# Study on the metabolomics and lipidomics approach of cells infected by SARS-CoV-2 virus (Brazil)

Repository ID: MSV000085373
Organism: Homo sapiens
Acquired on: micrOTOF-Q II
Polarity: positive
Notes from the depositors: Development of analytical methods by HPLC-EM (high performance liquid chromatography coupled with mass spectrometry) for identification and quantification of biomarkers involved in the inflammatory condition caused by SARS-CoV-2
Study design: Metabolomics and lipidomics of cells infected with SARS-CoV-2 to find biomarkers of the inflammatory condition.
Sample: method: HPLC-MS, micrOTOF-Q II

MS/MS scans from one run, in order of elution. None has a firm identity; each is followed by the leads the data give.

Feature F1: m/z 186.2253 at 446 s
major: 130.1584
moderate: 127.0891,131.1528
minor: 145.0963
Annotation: No confident formula. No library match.

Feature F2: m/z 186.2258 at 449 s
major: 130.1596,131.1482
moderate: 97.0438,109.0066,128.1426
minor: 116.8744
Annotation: No confident formula. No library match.

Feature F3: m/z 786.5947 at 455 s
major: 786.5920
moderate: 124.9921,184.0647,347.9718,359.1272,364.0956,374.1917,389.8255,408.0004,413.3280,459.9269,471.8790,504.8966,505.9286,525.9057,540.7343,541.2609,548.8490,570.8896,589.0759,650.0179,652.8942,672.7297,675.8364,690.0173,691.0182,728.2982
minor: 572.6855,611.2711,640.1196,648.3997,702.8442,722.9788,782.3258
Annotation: Best ion formula, uncertain: C44H85NO8P+. Some main peaks are unassigned, so the spectrum may be mixed.

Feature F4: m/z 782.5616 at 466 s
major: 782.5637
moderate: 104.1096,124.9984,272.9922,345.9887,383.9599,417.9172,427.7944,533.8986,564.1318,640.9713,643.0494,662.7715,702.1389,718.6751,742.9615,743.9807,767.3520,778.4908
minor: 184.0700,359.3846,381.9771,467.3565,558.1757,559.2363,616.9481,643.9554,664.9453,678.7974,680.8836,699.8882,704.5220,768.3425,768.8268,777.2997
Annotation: Best ion formula, uncertain: C44H81NO8P+.

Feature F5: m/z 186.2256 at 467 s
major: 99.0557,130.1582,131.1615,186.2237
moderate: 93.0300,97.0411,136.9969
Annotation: No confident formula. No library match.

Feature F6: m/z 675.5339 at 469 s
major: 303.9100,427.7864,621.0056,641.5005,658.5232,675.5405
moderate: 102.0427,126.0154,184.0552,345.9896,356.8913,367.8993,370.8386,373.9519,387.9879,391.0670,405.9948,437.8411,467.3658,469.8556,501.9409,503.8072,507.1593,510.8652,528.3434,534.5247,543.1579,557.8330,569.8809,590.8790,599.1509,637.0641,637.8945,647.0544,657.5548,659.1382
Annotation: Best ion formula, uncertain: C37H76N2O6P+. This scan alone may not settle the call. Some main peaks are unassigned, so the spectrum may be mixed.

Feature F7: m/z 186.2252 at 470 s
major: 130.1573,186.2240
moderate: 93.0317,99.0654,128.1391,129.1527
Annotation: No confident formula. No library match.

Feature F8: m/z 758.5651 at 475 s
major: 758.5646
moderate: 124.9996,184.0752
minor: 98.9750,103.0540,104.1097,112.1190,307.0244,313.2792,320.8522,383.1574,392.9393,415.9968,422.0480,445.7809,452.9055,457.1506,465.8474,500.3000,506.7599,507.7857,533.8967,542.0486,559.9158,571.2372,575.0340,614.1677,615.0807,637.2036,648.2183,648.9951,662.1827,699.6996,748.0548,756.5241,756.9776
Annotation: Probably PC 34:2, C42H80NO8P, as [M+H]+.

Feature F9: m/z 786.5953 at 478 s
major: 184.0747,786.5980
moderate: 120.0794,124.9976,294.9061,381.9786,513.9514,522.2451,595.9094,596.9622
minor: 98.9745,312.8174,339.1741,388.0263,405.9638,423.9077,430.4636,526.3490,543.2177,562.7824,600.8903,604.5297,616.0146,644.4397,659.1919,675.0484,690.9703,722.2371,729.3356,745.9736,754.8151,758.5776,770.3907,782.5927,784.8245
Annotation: Best ion formula, uncertain: C44H85NO8P+.

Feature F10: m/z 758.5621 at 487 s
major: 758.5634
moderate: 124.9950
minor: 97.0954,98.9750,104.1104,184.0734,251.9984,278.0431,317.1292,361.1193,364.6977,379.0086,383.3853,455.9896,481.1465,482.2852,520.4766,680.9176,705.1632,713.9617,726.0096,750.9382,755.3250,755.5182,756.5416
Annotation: Ion formula C42H81NO8P+; adduct and structure open.

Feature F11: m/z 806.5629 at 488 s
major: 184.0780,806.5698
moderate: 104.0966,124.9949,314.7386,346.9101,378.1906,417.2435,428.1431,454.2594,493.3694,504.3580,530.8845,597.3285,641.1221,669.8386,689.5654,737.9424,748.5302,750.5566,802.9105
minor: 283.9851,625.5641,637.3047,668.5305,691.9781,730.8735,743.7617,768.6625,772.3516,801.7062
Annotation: Best ion formula, uncertain: C46H81NO8P+.

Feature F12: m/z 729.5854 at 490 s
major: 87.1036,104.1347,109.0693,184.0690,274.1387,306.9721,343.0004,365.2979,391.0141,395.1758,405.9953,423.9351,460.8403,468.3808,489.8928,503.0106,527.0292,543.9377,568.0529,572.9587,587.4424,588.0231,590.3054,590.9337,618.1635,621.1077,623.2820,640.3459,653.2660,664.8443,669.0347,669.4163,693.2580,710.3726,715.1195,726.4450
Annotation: Best ion formula, uncertain: C41H82N2O6P+.

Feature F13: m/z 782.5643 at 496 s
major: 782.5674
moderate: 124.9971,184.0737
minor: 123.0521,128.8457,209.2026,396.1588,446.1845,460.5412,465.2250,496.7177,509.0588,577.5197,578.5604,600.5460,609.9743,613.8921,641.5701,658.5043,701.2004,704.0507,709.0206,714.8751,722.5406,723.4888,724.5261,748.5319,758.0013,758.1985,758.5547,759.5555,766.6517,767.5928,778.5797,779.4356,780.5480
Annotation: Likely formula C44H80NO8P ([M+H]+, ion C44H81NO8P+).

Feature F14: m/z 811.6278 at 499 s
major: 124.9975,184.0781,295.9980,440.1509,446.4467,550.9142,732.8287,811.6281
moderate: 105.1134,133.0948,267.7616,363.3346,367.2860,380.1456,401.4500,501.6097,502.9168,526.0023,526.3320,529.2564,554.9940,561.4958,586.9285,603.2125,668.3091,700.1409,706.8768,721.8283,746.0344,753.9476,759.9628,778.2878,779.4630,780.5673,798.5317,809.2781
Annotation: Best ion formula, uncertain: C46H88N2O7P+. Some main peaks are unassigned, so the spectrum may be mixed.

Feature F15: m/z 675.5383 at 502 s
major: 124.9994,675.5417 [C37H76N2O6P+ precursor]
moderate: 104.1162,346.0035,657.5185
minor: 54.9978,98.9736,105.1025 [C4H13N2O+],184.0692,284.7995,302.8607,308.0963,315.0830,319.1180,320.1407,330.8934,345.7408,364.2944 [C19H43NO3P+],410.2351,414.0629,477.2950,485.2579,491.0038,520.2215,580.3671,591.4725 [C33H68O6P+ (C4H8N2 lost)],593.4128,594.8900,599.4459,613.3775,625.3372,641.3508,658.5399,659.5128 [C36H72N2O6P+ (CH4 lost)],672.6476,673.5706
Annotation: Probably SM 32:1;O2, C37H75N2O6P, as [M+H]+.

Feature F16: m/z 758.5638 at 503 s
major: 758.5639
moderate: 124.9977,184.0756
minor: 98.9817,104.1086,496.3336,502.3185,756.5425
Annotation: Ion formula C42H81NO8P+; adduct and structure open. This scan alone may not settle the call.
